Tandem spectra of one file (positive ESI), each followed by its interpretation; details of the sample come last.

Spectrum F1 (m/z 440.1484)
mz=87.0264, I=8, assignment=C4H7S+ / mz=106.0652, I=100, assignment=C7H8N+ / mz=107.0686, I=8 / mz=114.0373, I=8, assignment=C5H8NS+ / mz=118.0651, I=7, assignment=C8H8N+ / mz=146.0600, I=19, assignment=C9H8NO+ / mz=160.0428, I=50, assignment=C6H10NO2S+ / mz=164.0706, I=7, assignment=C9H10NO2+ / mz=173.0711, I=13, assignment=C10H9N2O+ / mz=185.0560, I=10, assignment=C7H9N2O4+ / mz=187.0536, I=11 / mz=200.0376, I=9, assignment=C8H10NO3S+ / mz=201.0657, I=19, assignment=C11H9N2O2+ / mz=219.0767, I=8, assignment=C11H11N2O3+ / mz=236.0918, I=27, assignment=C12H14NO4+ / mz=259.0689, I=9 / mz=264.0865, I=38, assignment=C13H14NO5+ / mz=281.1127, I=46, assignment=C13H17N2O5+ / mz=282.1161, I=8 / mz=333.0900, I=34, assignment=C16H17N2O4S+ / mz=334.0934, I=7 / mz=423.1223, I=7, assignment=C19H23N2O7S+ loss of NH3
Assignment: Ion C19H26N3O7S+, likely [M+H]+ of C19H25N3O7S; structure open. (p = 0.78). tR 2.0 min.

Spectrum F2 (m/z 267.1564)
mz=99.0441, I=8, assignment=C5H7O2+ / mz=107.0855, I=3, assignment=C8H11+ / mz=109.0649, I=3, assignment=C7H9O+ / mz=123.0805, I=3, assignment=C8H11O+ / mz=125.0599, I=4, assignment=C7H9O2+ / mz=131.0856, I=3, assignment=C10H11+ / mz=135.0804, I=3, assignment=C9H11O+ / mz=145.1011, I=4, assignment=C11H13+ / mz=149.0961, I=3, assignment=C10H13O+ / mz=167.1068, I=3, assignment=C10H15O2+ / mz=171.1169, I=5, assignment=C13H15+ loss of H9NaO4 / mz=173.0963, I=4 / mz=185.1324, I=4 / mz=189.1274, I=5, assignment=C13H17O+ loss of H7NaO3 / mz=191.1066, I=6 / mz=203.1432, I=4 / mz=209.1154, I=4, assignment=C10H18NaO3+ loss of C3H6O / mz=221.1536, I=4 / mz=231.1384, I=9 / mz=249.1116, I=11 / mz=249.1479, I=10 / mz=267.1564, I=100, assignment=C13H24NaO4+ precursor
Assignment: Best ion formula, uncertain: C13H24NaO4+. A better scan would help confirm this. (p = 0.81). tR 2.0 min.

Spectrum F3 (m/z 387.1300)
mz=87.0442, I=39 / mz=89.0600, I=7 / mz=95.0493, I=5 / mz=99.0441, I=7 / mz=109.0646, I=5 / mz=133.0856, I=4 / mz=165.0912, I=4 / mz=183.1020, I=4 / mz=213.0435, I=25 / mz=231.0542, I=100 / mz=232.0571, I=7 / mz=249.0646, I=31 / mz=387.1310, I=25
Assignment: Fragments with one fitting formula: 89.0600 C4H9O2+, 87.0442 C4H7O2+. Formula: undetermined. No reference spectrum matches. tR 2.0 min.

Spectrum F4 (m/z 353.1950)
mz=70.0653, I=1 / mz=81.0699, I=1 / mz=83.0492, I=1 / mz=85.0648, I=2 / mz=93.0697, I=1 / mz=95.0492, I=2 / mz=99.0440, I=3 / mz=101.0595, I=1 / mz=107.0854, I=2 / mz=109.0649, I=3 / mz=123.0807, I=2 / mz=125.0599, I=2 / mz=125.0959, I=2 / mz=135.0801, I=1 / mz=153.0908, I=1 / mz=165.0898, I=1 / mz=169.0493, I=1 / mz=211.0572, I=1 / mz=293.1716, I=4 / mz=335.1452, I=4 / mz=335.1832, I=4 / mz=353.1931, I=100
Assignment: Fragments with one fitting formula: 125.0599 C7H9O2+, 123.0807 C8H11O+, 107.0854 C8H11+, 93.0697 C7H9+, 81.0699 C6H9+, 70.0653 C4H8N+. Commonly read as 70.0653 (proline immonium), though other structures fit. Formula: undetermined. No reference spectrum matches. tR 2.0 min.

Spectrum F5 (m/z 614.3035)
mz=71.0494, I=9, assignment=C4H7O+ / mz=85.0286, I=14, assignment=C4H5O2+ / mz=121.0648, I=26, assignment=C8H9O+ / mz=147.1169, I=10, assignment=C11H15+ / mz=167.0703, I=41, assignment=C9H11O3+ / mz=175.1117, I=10, assignment=C12H15O+ / mz=181.0496, I=51, assignment=C9H9O4+ / mz=189.1275, I=8, assignment=C13H17O+ / mz=193.1222, I=16, assignment=C12H17O2+ / mz=199.1116, I=10, assignment=C14H15O+ / mz=207.1384, I=11, assignment=C13H19O2+ / mz=211.1330, I=16, assignment=C12H19O3+ / mz=217.1225, I=68, assignment=C14H17O2+ / mz=218.1263, I=10 / mz=233.0810, I=16, assignment=C13H13O4+ / mz=235.1329, I=79, assignment=C14H19O3+ / mz=236.1359, I=12 / mz=253.1433, I=100, assignment=C14H21O4+ / mz=254.1469, I=14 / mz=271.1540, I=17, assignment=C14H23O5+ / mz=289.1643, I=24, assignment=C14H25O6+ / mz=417.1544, I=15
Assignment: Tentatively CC(CC=CCC(C)C(CC(=O)O)OC1OC(COC2OC(C)C(O)C(O)C2O)C(O)C(O)C1O)C(O)CC(=O)O or a related isomer (C26H44O15, [M+NH4]+). (p = 0.51). tR 2.1 min.
Ranked candidates for C26H44O15 [M+NH4]+: CC(CC=CCC(C)C(CC(=O)O)OC1OC(COC2OC(C)C(O)C(O)C2O)C(O)C(O)C1O)C(O)CC(=O)O (12%); something else (88%)

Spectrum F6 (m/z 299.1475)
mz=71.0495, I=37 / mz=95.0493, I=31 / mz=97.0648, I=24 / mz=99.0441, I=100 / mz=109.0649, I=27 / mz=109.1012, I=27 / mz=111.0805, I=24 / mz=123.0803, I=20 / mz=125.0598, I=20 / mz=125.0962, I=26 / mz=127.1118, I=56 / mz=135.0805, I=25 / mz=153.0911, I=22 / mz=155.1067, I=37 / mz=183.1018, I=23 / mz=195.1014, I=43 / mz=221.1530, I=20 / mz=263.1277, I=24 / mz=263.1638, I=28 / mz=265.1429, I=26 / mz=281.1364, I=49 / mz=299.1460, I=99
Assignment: Mass differences fit H2O to 281.1364, 2 H2O to 263.1277. Fragments with one fitting formula: 109.1012 C8H13+, 95.0493 C6H7O+, 71.0495 C4H7O+. Formula: undetermined. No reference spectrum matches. tR 2.1 min.

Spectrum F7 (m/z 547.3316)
mz=87.0442, I=12, assignment=C4H7O2+ / mz=89.0598, I=100, assignment=C4H9O2+ / mz=99.0441, I=8, assignment=C5H7O2+ / mz=133.0860, I=56, assignment=C6H13O3+ / mz=177.1122, I=11, assignment=C8H17O4+
Assignment: [M+H]+ of C24H50O13, probably dodecaethylene glycol, OCCOCCOCCOCCOCCOCCOCCOCCOCCOCCOCCOCCO. Likely class: Organooxygen compounds. (p = 0.83). tR 2.1 min.
Ranked candidates for C24H50O13 [M+H]+: dodecaethylene glycol, OCCOCCOCCOCCOCCOCCOCCOCCOCCOCCOCCOCCO (83%); something else (17%)

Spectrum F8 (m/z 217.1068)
mz=55.0547, I=8, assignment=C4H7+ / mz=83.0493, I=17, assignment=C5H7O+ / mz=85.0650, I=4, assignment=C5H9O+ / mz=89.0598, I=15, assignment=C4H9O2+ / mz=95.0856, I=5, assignment=C7H11+ / mz=101.0598, I=16, assignment=C5H9O2+ / mz=111.0441, I=67, assignment=C6H7O2+ / mz=112.0474, I=5 / mz=127.0755, I=5, assignment=C7H11O2+ loss of C3H6O3 / mz=129.0546, I=22, assignment=C6H9O3+ loss of C4H8O2 / mz=143.0340, I=5, assignment=C6H7O4+ loss of C4H10O / mz=155.0703, I=99, assignment=C8H11O3+ loss of C2H6O2 / mz=156.0737, I=9 / mz=173.0809, I=100, assignment=C8H13O4+ loss of C2H4O / mz=174.0843, I=11 / mz=181.1222, I=6 / mz=183.1016, I=7 / mz=199.0964, I=18, assignment=C10H15O4+ loss of H2O / mz=217.1070, I=84, assignment=C10H17O5+ precursor
Assignment: Tentatively Lactone G (AA-DEG), O=C1CCCCC(=O)OCCOCCO1 (C10H16O5, [M+H]+). (p = 0.61). tR 2.1 min.
Ranked candidates for C10H16O5 [M+H]+: Lactone G (AA-DEG), O=C1CCCCC(=O)OCCOCCO1 (61%); something else (39%)

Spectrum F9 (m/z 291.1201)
mz=71.0495, I=2, assignment=C4H7O+ / mz=93.0699, I=2, assignment=C7H9+ / mz=95.0492, I=2, assignment=C6H7O+ / mz=95.0856, I=2, assignment=C7H11+ / mz=97.0649, I=2, assignment=C6H9O+ / mz=99.0441, I=4, assignment=C5H7O2+ / mz=107.0855, I=2, assignment=C8H11+ / mz=109.0649, I=3, assignment=C7H9O+ / mz=111.0805, I=4, assignment=C7H11O+ / mz=123.0806, I=3, assignment=C8H11O+ / mz=125.0962, I=4, assignment=C8H13O+ / mz=135.0806, I=2, assignment=C9H11O+ / mz=141.0911, I=2, assignment=C8H13O2+ / mz=153.0911, I=22, assignment=C9H13O2+ / mz=163.1121, I=2, assignment=C11H15O+ / mz=165.0894, I=3, assignment=C8H14NaO2+ / mz=181.0497, I=4, assignment=C9H9O4+ / mz=209.1539, I=3 / mz=239.1643, I=15 / mz=251.1255, I=2 / mz=257.1751, I=3 / mz=291.1201, I=100, assignment=C14H20NaO5+ precursor
Assignment: Ion C14H20NaO5+, likely [M+Na]+ of C14H20O5; structure open. (p = 0.82). tR 2.1 min.

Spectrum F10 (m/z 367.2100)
mz=87.0442, I=2, assignment=C4H7O2+ / mz=89.0598, I=2, assignment=C4H9O2+ / mz=95.0491, I=1, assignment=C6H7O+ / mz=95.0854, I=1, assignment=C7H11+ / mz=99.0441, I=3, assignment=C5H7O2+ / mz=109.0651, I=1, assignment=C7H9O+ / mz=113.0596, I=1, assignment=C6H9O2+ / mz=123.0804, I=1, assignment=C8H11O+ / mz=135.0806, I=1, assignment=C9H11O+ / mz=149.0959, I=1, assignment=C10H13O+ / mz=165.0906, I=2, assignment=C10H13O2+ / mz=181.0496, I=2, assignment=C9H9O4+ / mz=225.0737, I=2 / mz=235.0944, I=2 / mz=251.0887, I=3 / mz=307.1511, I=3 / mz=309.1300, I=1 / mz=309.1671, I=2 / mz=349.1615, I=2 / mz=349.1997, I=5, assignment=C20H29O5+ loss of H2O / mz=350.2022, I=1 / mz=367.2097, I=100, assignment=C20H31O6+ precursor
Assignment: Ion C20H31O6+, likely [M+H]+ of C20H30O6; structure open. A better scan would help confirm this. (p = 0.75). tR 2.1 min.

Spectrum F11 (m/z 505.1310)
mz=73.0287, I=67, assignment=C3H5O2+ / mz=74.0321, I=3 / mz=87.0442, I=5, assignment=C4H7O2+ / mz=89.0598, I=55, assignment=C4H9O2+ / mz=99.0443, I=3, assignment=C5H7O2+ / mz=133.0859, I=32, assignment=C6H13O3+ / mz=151.0387, I=3, assignment=C8H7O3+ / mz=162.0298, I=8, assignment=C7H7NaO3+• / mz=177.1125, I=8, assignment=C8H17O4+ / mz=181.0496, I=19, assignment=C9H9O4+ / mz=205.1069, I=3, assignment=C9H17O5+ / mz=277.1039, I=3, assignment=C13H18NaO5+ / mz=365.0851, I=4 / mz=459.2807, I=4 / mz=505.1316, I=100, assignment=C22H26NaO12+ precursor
Assignment: Tentatively 4-Hydroxy-2-methoxyphenol 1-O-(6-O-syringoyl)glucoside, COc1cc(O)ccc1OC1OC(COC(=O)c2cc(OC)c(O)c(OC)c2)C(O)C(O)C1O or a related isomer (C22H26O12, [M+Na]+). Likely class: Tannins. (p = 0.52). tR 2.2 min.
Ranked candidates for C22H26O12 [M+Na]+: 4-Hydroxy-2-methoxyphenol 1-O-(6-O-syringoyl)glucoside, COc1cc(O)ccc1OC1OC(COC(=O)c2cc(OC)c(O)c(OC)c2)C(O)C(O)C1O (18%); COc1cc(OC2OC(COC(=O)c3cc(OC)c(O)c(OC)c3)C(O)C(O)C2O)ccc1O (12%); something else (70%)

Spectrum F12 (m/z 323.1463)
mz=69.0338, I=3, assignment=C4H5O+ / mz=71.0495, I=3, assignment=C4H7O+ / mz=93.0700, I=3, assignment=C7H9+ / mz=95.0492, I=7, assignment=C6H7O+ / mz=95.0857, I=3, assignment=C7H11+ / mz=97.0649, I=3, assignment=C6H9O+ / mz=99.0442, I=6, assignment=C5H7O2+ / mz=107.0855, I=3, assignment=C8H11+ / mz=109.0650, I=4, assignment=C7H9O+ / mz=111.0805, I=3, assignment=C7H11O+ / mz=123.0805, I=4, assignment=C8H11O+ / mz=125.0963, I=2, assignment=C8H13O+ / mz=133.1013, I=3, assignment=C10H13+ / mz=135.0804, I=3, assignment=C9H11O+ / mz=149.0963, I=3, assignment=C10H13O+ / mz=153.0912, I=3, assignment=C9H13O2+ / mz=167.1072, I=2, assignment=C10H15O2+ / mz=181.0862, I=4, assignment=C10H13O3+ / mz=305.1364, I=17, assignment=C15H22NaO5+ loss of H2O / mz=305.1747, I=3 / mz=306.1392, I=3 / mz=323.1471, I=100, assignment=C15H24NaO6+ precursor
Assignment: Ion C15H24NaO6+, likely [M+Na]+ of C15H24O6; structure open. (p = 0.84). tR 2.2 min.

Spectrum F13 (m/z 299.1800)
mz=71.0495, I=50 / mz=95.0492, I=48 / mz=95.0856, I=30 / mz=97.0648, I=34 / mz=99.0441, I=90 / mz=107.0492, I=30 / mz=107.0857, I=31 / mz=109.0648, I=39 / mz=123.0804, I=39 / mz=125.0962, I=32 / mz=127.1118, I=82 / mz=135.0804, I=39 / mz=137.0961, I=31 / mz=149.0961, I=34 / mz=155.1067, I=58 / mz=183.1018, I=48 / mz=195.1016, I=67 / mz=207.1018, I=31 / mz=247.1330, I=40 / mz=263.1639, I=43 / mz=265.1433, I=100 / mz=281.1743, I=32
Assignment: Fragments with one fitting formula: 107.0857 C8H11+, 95.0856 C7H11+, 71.0495 C4H7O+. Formula: undetermined. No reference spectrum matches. tR 2.2 min.

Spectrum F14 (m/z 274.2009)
mz=81.0701, I=61, assignment=C6H9+ / mz=95.0493, I=54, assignment=C6H7O+ / mz=95.0855, I=57, assignment=C7H11+ / mz=99.0441, I=54, assignment=C5H7O2+ / mz=107.0855, I=41, assignment=C8H11+ / mz=109.0648, I=58, assignment=C7H9O+ / mz=109.1013, I=42, assignment=C8H13+ / mz=123.0804, I=58, assignment=C8H11O+ / mz=127.0753, I=38, assignment=C7H11O2+ / mz=133.1013, I=63, assignment=C10H13+ / mz=141.0911, I=68, assignment=C8H13O2+ / mz=153.0912, I=41 / mz=161.0959, I=36, assignment=C11H13O+ / mz=165.0911, I=37 / mz=169.0860, I=72 / mz=175.1116, I=46, assignment=C12H15O+ loss of C2H13NO3 / mz=179.1067, I=60, assignment=C11H15O2+ loss of C3H13NO2 / mz=183.1016, I=100 / mz=193.1225, I=38, assignment=C12H17O2+ loss of C2H11NO2 / mz=221.1176, I=72 / mz=239.1274, I=91 / mz=257.1367, I=47
Assignment: Best ion formula, uncertain: C14H28NO4+. A better scan would help confirm this. (p = 0.86). tR 2.2 min.

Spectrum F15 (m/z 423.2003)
mz=107.0492, I=5, assignment=C7H7O+ / mz=131.0492, I=6, assignment=C9H7O+ / mz=151.0755, I=4, assignment=C9H11O2+ / mz=161.0598, I=8, assignment=C10H9O2+ / mz=163.0755, I=17, assignment=C10H11O2+ / mz=167.0704, I=100, assignment=C9H11O3+ / mz=168.0738, I=9 / mz=181.0860, I=6, assignment=C10H13O3+ / mz=193.0860, I=20, assignment=C11H13O3+ / mz=423.1954, I=5
Assignment: Tentatively 5,5'-Dimethoxysecoisolariciresinol, COc1cc(CC(CO)C(CO)Cc2cc(OC)c(O)c(OC)c2)cc(OC)c1O (C22H30O8, [M+H]+). Likely class: Dibenzylbutane lignans. (p = 0.56). tR 2.2 min.
Ranked candidates for C22H30O8 [M+H]+: 5,5'-Dimethoxysecoisolariciresinol, COc1cc(CC(CO)C(CO)Cc2cc(OC)c(O)c(OC)c2)cc(OC)c1O (56%); COc1cc(CC(O)C(O)CC(O)CCc2cc(OC)c(O)c(OC)c2)ccc1O (4%); something else (40%)

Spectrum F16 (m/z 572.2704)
mz=131.0491, I=4, assignment=C9H7O+ / mz=161.0598, I=6, assignment=C10H9O2+ / mz=163.0755, I=19, assignment=C10H11O2+ / mz=167.0704, I=100, assignment=C9H11O3+ / mz=168.0737, I=9 / mz=179.0703, I=5, assignment=C10H11O3+ / mz=181.0859, I=9, assignment=C10H13O3+ / mz=193.0860, I=25, assignment=C11H13O3+ / mz=233.1174, I=4, assignment=C14H17O3+ / mz=355.1542, I=10 / mz=387.1805, I=7 / mz=405.1909, I=15, assignment=C22H29O7+ / mz=406.1947, I=4
Assignment: Tentatively Ssioriside, COc1cc(CC(CO)C(COC2OCC(O)C(O)C2O)Cc2cc(OC)c(O)c(OC)c2)cc(OC)c1O or a related isomer (C27H38O12, [M+NH4]+). Likely class: Lignan glycosides. (p = 0.69). tR 2.2 min.
Ranked candidates for C27H38O12 [M+NH4]+: Ssioriside, COc1cc(CC(CO)C(COC2OCC(O)C(O)C2O)Cc2cc(OC)c(O)c(OC)c2)cc(OC)c1O (69%); something else (31%)

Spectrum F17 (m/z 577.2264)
mz=73.0289, I=1, assignment=C3H5O2+ / mz=87.0442, I=1, assignment=C4H7O2+ / mz=89.0600, I=3, assignment=C4H9O2+ / mz=95.0854, I=1, assignment=C7H11+ / mz=101.0598, I=1, assignment=C5H9O2+ / mz=123.0802, I=1, assignment=C8H11O+ / mz=133.0860, I=2, assignment=C6H13O3+ / mz=145.0865, I=1, assignment=C7H13O3+ / mz=167.0704, I=1, assignment=C9H11O3+ / mz=181.0495, I=1, assignment=C9H9O4+ / mz=189.0526, I=2, assignment=C9H10NaO3+ / mz=234.0863, I=1 / mz=243.0839, I=4, assignment=C9H16NaO6+ / mz=267.1566, I=13, assignment=C13H24NaO4+ / mz=268.1603, I=1 / mz=287.1143, I=1, assignment=C13H19O7+ / mz=309.1651, I=1, assignment=C24H21+ / mz=333.1298, I=4, assignment=C16H22NaO6+ / mz=333.1670, I=1, assignment=C17H26NaO5+ / mz=334.1313, I=1 / mz=445.1849, I=2 / mz=577.2260, I=100, assignment=C27H38NaO12+ precursor
Assignment: Best ion formula, uncertain: C27H38NaO12+. (p = 0.61). tR 2.2 min.
Ranked candidates for C27H38O12 [M+Na]+: Ssioriside, COc1cc(CC(CO)C(COC2OCC(O)C(O)C2O)Cc2cc(OC)c(O)c(OC)c2)cc(OC)c1O (26%); COc1cc(CC(COC2OCC(O)C(O)C2O)Oc2c(OC)cc(CCCO)cc2OC)cc(OC)c1O (in silico) (4%); something else (70%)

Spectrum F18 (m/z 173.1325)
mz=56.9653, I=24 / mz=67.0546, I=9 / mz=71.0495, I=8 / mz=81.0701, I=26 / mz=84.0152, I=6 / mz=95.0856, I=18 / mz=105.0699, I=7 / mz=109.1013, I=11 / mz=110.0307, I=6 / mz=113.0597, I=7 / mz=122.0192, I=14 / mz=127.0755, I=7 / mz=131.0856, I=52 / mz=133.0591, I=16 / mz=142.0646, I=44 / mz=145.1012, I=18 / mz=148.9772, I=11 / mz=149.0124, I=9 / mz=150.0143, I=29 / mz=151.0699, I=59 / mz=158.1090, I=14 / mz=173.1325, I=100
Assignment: The ion is C13H17+. A better scan would help confirm this. tR 2.2 min.

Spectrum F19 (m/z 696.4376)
mz=87.0442, I=17, assignment=C4H7O2+ / mz=89.0598, I=100, assignment=C4H9O2+ / mz=131.0703, I=4, assignment=C6H11O3+ / mz=133.0859, I=55, assignment=C6H13O3+ / mz=177.1122, I=15, assignment=C8H17O4+
Assignment: [M+NH4]+ of C30H62O16, probably HO-PEG15-OH, OCCOCCOCCOCCOCCOCCOCCOCCOCCOCCOCCOCCOCCOCCOCCO. Likely class: Organooxygen compounds. (p = 0.89). tR 2.2 min.
Ranked candidates for C30H62O16 [M+NH4]+: HO-PEG15-OH, OCCOCCOCCOCCOCCOCCOCCOCCOCCOCCOCCOCCOCCOCCOCCO (89%); something else (11%)

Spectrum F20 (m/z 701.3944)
mz=88.8686, I=3 / mz=105.0338, I=4, assignment=C7H5O+ / mz=123.0436, I=4, assignment=C7H7O2+ / mz=137.0597, I=5, assignment=C8H9O2+ / mz=140.0689, I=4 / mz=145.0860, I=16, assignment=C7H13O3+ / mz=163.0394, I=5, assignment=C9H7O3+ / mz=167.0702, I=7, assignment=C9H11O3+ / mz=181.0500, I=8, assignment=C9H9O4+ / mz=205.0471, I=6 / mz=206.1869, I=4 / mz=301.0960, I=5 / mz=644.6199, I=4 / mz=701.3922, I=100, assignment=C30H62NaO16+ precursor
Assignment: [M+Na]+ of C30H62O16, probably HO-PEG15-OH, OCCOCCOCCOCCOCCOCCOCCOCCOCCOCCOCCOCCOCCOCCOCCO. Likely class: Organooxygen compounds. Another ion of the same compound would help confirm this. (p = 0.83). tR 2.2 min.

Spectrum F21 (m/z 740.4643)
mz=87.0442, I=17, assignment=C4H7O2+ / mz=89.0598, I=100, assignment=C4H9O2+ / mz=131.0703, I=6, assignment=C6H11O3+ / mz=133.0860, I=59, assignment=C6H13O3+ / mz=177.1122, I=15, assignment=C8H17O4+
Assignment: [M+NH4]+ of C32H66O17, probably HO-PEG16-OH, OCCOCCOCCOCCOCCOCCOCCOCCOCCOCCOCCOCCOCCOCCOCCOCCO. Likely class: Organooxygen compounds. (p = 0.84). tR 2.3 min.
Ranked candidates for C32H66O17 [M+NH4]+: HO-PEG16-OH, OCCOCCOCCOCCOCCOCCOCCOCCOCCOCCOCCOCCOCCOCCOCCOCCO (84%); something else (16%)

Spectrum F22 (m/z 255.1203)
mz=71.0495, I=7, assignment=C4H7O+ / mz=81.0701, I=5, assignment=C6H9+ / mz=85.0649, I=6, assignment=C5H9O+ / mz=99.0441, I=10, assignment=C5H7O2+ / mz=105.0336, I=5, assignment=C7H5O+ / mz=107.0856, I=6, assignment=C8H11+ / mz=109.0648, I=7, assignment=C7H9O+ / mz=113.0598, I=5, assignment=C6H9O2+ / mz=119.0856, I=5, assignment=C9H11+ / mz=123.0804, I=5, assignment=C8H11O+ / mz=125.0962, I=7, assignment=C8H13O+ / mz=133.0283, I=6 / mz=133.1013, I=6, assignment=C10H13+ / mz=139.0754, I=6, assignment=C8H11O2+ / mz=149.0962, I=6, assignment=C10H13O+ / mz=167.0704, I=5, assignment=C9H11O3+ loss of C2H9NaO2 / mz=219.1383, I=7 / mz=221.1174, I=7 / mz=237.1123, I=6 / mz=237.1481, I=9 / mz=239.1276, I=8 / mz=255.1203, I=100, assignment=C11H20NaO5+ precursor
Assignment: Best ion formula, uncertain: C11H20NaO5+. (p = 0.63). tR 2.3 min.

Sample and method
Organism or sample type: Homo sapiens
MS platform: Q Exactive
Time: day 0
Method: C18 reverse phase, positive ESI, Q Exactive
Extract: ethanol-water (9:1)
Material: oral cavity swab
Accession: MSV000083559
